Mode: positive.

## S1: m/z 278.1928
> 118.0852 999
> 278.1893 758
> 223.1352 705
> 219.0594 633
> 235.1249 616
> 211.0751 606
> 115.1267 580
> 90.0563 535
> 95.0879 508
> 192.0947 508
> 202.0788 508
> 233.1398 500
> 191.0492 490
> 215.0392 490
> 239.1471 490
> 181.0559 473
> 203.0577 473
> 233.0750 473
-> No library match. No formula scored well. Retention 77 s.

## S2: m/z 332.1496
> 149.0603 999 C9H9O2+
> 150.0627 120
> 105.0321 114
> 315.1200 24
> 316.1313 21
-> Tentative composition C18H22NO5+. Another ion of the same compound would help confirm this. (p = 0.69). Retention 81 s.

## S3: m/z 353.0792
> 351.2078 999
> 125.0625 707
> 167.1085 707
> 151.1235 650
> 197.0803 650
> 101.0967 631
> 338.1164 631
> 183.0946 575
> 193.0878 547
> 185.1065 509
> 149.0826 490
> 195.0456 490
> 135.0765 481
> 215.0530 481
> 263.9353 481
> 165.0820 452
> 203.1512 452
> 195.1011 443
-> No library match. No formula scored well. Small ions: 151.1235 C9H15N2+, 101.0967 C6H13O+. Retention 77 s.

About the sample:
Organism or sample type: Homo sapiens
MS platform: maXis
Preparation in this study: Swabs of body sites and surfboard extracted; C18 reversed-phase LC-MS in positive mode on a maXis QTOF.
Material: surfboard surface swab
Method: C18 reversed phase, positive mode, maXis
Dataset: Surferbiome Ireland
